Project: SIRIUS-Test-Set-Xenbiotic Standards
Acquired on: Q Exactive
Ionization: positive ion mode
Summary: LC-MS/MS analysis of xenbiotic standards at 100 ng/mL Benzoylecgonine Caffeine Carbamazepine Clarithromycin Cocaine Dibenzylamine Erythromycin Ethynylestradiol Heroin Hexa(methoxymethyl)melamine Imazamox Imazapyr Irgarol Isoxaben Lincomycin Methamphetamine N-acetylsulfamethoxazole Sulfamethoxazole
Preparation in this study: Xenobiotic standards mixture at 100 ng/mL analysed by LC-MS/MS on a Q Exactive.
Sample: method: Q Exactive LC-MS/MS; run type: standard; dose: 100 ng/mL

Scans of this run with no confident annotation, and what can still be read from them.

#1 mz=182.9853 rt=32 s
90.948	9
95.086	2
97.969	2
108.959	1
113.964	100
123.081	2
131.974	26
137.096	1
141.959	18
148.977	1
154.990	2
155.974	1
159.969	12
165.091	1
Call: Likely inorganic or metal-containing ion. (p = 0.80)

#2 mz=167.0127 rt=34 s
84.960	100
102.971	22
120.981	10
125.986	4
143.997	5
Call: Likely inorganic or metal-containing ion. (p = 0.80)

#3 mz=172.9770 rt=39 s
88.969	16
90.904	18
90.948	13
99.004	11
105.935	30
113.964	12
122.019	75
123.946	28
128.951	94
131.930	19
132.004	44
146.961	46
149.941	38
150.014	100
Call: Likely inorganic or metal-containing ion. (p = 0.80)

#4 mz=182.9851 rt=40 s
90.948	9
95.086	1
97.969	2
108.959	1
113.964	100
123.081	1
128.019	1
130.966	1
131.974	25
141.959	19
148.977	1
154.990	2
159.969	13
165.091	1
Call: Likely inorganic or metal-containing ion. (p = 0.80)

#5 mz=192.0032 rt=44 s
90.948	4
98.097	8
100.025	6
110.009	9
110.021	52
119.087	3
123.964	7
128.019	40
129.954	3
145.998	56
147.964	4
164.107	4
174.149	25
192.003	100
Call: Tentatively Glyphosate, O=C(O)CNCP(=O)(O)O (C3H8NO5P, [M+Na]+). (p = 0.52).
Candidates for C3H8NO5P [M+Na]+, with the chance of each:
  Glyphosate, O=C(O)CNCP(=O)(O)O, p=0.52
  something else, p=0.48
Assigned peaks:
  110.021 C3H5NNaO2+ (H3O3P lost)
  145.998 C2H6NNaO3P+ (CH2O2 lost)
  192.003 precursor

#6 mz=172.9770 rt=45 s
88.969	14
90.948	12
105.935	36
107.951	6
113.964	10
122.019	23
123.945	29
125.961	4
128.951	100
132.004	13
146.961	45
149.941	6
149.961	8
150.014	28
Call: Likely inorganic or metal-containing ion. (p = 0.80)

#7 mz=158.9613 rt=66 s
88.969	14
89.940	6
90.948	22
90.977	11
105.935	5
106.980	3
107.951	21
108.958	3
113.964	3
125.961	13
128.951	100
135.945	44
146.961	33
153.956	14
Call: Likely inorganic or metal-containing ion. (p = 0.80)

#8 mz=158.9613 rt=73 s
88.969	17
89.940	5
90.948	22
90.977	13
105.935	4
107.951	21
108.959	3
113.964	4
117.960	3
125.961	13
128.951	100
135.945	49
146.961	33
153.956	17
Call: Likely inorganic or metal-containing ion. (p = 0.80)

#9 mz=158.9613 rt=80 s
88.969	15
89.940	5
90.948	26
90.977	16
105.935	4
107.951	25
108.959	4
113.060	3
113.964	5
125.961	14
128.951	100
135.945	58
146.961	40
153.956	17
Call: Likely inorganic or metal-containing ion. (p = 0.80)

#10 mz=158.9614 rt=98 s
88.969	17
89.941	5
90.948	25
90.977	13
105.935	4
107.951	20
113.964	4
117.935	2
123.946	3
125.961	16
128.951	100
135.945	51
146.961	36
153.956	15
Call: Likely inorganic or metal-containing ion. (p = 0.80)

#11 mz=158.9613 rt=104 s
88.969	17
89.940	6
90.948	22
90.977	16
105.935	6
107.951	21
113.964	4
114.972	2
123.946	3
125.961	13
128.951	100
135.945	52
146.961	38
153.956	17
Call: Likely inorganic or metal-containing ion. (p = 0.80)

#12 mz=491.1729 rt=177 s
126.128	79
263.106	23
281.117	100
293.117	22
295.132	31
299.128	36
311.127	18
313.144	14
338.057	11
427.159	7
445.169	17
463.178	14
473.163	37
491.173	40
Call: Precursor loses H2O to 473.163, CH2O2 to 445.169. Low-mass fragments fit 126.128 C8H16N+.

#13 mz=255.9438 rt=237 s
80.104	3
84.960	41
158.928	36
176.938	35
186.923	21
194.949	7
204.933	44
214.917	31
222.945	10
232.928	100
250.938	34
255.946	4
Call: Likely inorganic or metal-containing ion. (p = 0.80)

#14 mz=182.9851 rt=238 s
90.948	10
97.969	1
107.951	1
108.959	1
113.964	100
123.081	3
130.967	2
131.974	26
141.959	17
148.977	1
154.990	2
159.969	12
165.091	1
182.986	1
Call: Likely inorganic or metal-containing ion. (p = 0.80)

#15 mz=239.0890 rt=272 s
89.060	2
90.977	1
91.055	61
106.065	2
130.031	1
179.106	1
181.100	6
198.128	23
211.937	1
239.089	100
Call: Tentatively Lactone G (AA-DEG), O=C1CCCCC(=O)OCCOCCO1 (C10H16O5, [M+Na]+). Another ion of the same compound would help confirm this. (p = 0.58).
Assigned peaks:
  91.055 C7H7+
  239.089 precursor

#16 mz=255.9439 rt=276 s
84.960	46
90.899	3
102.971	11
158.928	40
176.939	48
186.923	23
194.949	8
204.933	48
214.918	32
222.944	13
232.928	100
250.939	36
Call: Likely inorganic or metal-containing ion. (p = 0.80)

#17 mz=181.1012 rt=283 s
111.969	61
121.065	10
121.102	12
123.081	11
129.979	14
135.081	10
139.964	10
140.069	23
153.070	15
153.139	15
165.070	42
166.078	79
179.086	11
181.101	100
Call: Ion formula probably C14H13+.

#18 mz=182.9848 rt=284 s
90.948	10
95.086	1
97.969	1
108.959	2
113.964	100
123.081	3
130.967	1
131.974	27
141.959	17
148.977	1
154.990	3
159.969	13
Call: Likely inorganic or metal-containing ion. (p = 0.80)

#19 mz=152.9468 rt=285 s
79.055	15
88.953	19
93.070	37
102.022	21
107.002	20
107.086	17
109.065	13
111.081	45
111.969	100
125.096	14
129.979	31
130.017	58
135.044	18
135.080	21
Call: Unknown.

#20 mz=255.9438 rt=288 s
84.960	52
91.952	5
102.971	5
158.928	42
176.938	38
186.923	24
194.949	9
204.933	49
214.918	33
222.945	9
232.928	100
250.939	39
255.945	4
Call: Likely inorganic or metal-containing ion. (p = 0.80)

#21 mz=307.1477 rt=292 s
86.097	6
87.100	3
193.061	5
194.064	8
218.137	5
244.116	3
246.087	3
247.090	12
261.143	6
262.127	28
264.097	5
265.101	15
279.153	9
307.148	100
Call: Precursor loses CO to 279.153, C3H6 to 265.101, CH3NO to 262.127, CH2O2 to 261.143. Formula candidates: C16H23N2O2S+ (score 0.85, explains 69%). The first would be C16H22N2O2S as [M+H]+. Assuming C16H23N2O2S+: peaks explained: 279.153 C15H23N2OS+, 265.101 C13H17N2O2S+, 262.127 C15H20NOS+, 261.143 C15H21N2S+, 247.090 C13H15N2OS+, 244.116 C15H18NS+, 194.064 C10H12NOS+, 86.097 C5H12N+.

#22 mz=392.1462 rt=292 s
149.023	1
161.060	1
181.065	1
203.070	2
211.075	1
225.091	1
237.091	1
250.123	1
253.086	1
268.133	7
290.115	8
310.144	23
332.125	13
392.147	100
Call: [M+Na]+ of C21H23NO5, probably Diacetylmorphine (Heroin), CC(=O)Oc1ccc2c3c1OC1C(OC(C)=O)C=CC4C(C2)N(C)CCC341. (p = 0.81).
Candidates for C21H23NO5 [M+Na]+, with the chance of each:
  Diacetylmorphine (Heroin), CC(=O)Oc1ccc2c3c1OC1C(OC(C)=O)C=CC4C(C2)N(C)CCC341, p=0.81
  CC(=O)OC12CCC(=O)C3Oc4c(C)ccc5c4C31CCN(C(C)=O)C2C5, p=0.06
  COc1ccc2c3c1OC1C(OC(C)=O)=CCC4C(C2)N(C(C)=O)CCC314, p=0.03
  something else, p=0.10
Assigned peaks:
  161.060 C10H9O2+
  181.065 C13H9O+
  203.070 C12H11O3+
  211.075 C14H11O2+
  250.123 C17H16NO+
  268.133 C17H18NO2+
  290.115 C17H17NNaO2+
  332.125 C19H19NNaO3+ (C2H4O2 lost)
  392.147 precursor

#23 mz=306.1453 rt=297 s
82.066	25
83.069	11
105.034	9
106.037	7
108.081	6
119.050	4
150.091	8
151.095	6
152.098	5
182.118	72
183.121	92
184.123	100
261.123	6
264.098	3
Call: Low-mass fragments fit 108.081 C7H10N+, 82.066 C5H8N+.

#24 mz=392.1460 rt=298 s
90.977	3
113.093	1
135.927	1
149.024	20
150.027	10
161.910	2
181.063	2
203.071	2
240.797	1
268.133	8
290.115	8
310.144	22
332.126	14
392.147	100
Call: [M+Na]+ of C21H23NO5, probably Diacetylmorphine (Heroin), CC(=O)Oc1ccc2c3c1OC1C(OC(C)=O)C=CC4C(C2)N(C)CCC341. (p = 0.76).
Candidates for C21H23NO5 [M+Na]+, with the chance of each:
  Diacetylmorphine (Heroin), CC(=O)Oc1ccc2c3c1OC1C(OC(C)=O)C=CC4C(C2)N(C)CCC341, p=0.76
  COc1ccc2c3c1OC1C(OC(C)=O)=CCC4C(C2)N(C(C)=O)CCC314, p=0.07
  CC(=O)OC12CCC(=O)C3Oc4c(C)ccc5c4C31CCN(C(C)=O)C2C5, p=0.04
  something else, p=0.13
Assigned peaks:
  149.024 C8H5O3+
  181.063 C11H10NaO+
  203.071 C12H11O3+
  268.133 C17H18NO2+
  290.115 C17H17NNaO2+
  310.144 C19H20NO3+ (C2H3NaO2 lost)
  332.126 C19H19NNaO3+ (C2H4O2 lost)
  392.147 precursor

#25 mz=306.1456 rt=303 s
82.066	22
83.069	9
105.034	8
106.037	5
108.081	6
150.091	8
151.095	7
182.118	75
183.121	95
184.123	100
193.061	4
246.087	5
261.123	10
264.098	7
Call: Low-mass fragments fit 150.091 C9H12NO+, 108.081 C7H10N+, 82.066 C5H8N+.

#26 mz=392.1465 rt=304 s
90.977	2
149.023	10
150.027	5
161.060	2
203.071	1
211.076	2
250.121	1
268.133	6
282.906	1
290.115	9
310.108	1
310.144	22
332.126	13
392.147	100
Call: [M+Na]+ of C21H23NO5, probably Diacetylmorphine (Heroin), CC(=O)Oc1ccc2c3c1OC1C(OC(C)=O)C=CC4C(C2)N(C)CCC341. (p = 0.79).
Candidates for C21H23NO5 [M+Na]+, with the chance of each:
  Diacetylmorphine (Heroin), CC(=O)Oc1ccc2c3c1OC1C(OC(C)=O)C=CC4C(C2)N(C)CCC341, p=0.79
  CC(=O)OC12CCC(=O)C3Oc4c(C)ccc5c4C31CCN(C(C)=O)C2C5, p=0.06
  COc1ccc2c3c1OC1C(OC(C)=O)=CCC4C(C2)N(C(C)=O)CCC314, p=0.03
  something else, p=0.12
Assigned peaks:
  149.023 C8H5O3+
  161.060 C10H9O2+
  203.071 C12H11O3+
  211.076 C14H11O2+
  250.121 C15H17NNaO+
  268.133 C17H18NO2+
  290.115 C17H17NNaO2+
  310.108 C18H16NO4+ (C3H7NaO lost)
  332.126 C19H19NNaO3+ (C2H4O2 lost)
  392.147 precursor

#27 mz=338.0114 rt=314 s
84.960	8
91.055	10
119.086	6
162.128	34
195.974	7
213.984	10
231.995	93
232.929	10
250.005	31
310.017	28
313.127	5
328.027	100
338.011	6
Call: Precursor loses CO to 310.017. Low-mass fragments fit 119.086 C9H11+, 91.055 C7H7+.

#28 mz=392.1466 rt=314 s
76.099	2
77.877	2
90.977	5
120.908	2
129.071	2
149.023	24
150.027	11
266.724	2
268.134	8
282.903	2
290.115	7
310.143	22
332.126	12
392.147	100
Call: [M+Na]+ of C21H23NO5, probably Diacetylmorphine (Heroin), CC(=O)Oc1ccc2c3c1OC1C(OC(C)=O)C=CC4C(C2)N(C)CCC341. (p = 0.76).
Candidates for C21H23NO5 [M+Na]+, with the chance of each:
  Diacetylmorphine (Heroin), CC(=O)Oc1ccc2c3c1OC1C(OC(C)=O)C=CC4C(C2)N(C)CCC341, p=0.76
  COc1ccc2c3c1OC1C(OC(C)=O)=CCC4C(C2)N(C(C)=O)CCC314, p=0.07
  CC(=O)OC12CCC(=O)C3Oc4c(C)ccc5c4C31CCN(C(C)=O)C2C5, p=0.04
  something else, p=0.13
Assigned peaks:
  149.023 C8H5O3+
  268.134 C17H18NO2+
  290.115 C17H17NNaO2+
  332.126 C19H19NNaO3+ (C2H4O2 lost)
  392.147 precursor

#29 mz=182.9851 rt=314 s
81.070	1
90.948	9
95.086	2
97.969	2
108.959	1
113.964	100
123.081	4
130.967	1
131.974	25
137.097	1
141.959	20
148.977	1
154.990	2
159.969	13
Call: Likely inorganic or metal-containing ion. (p = 0.80)
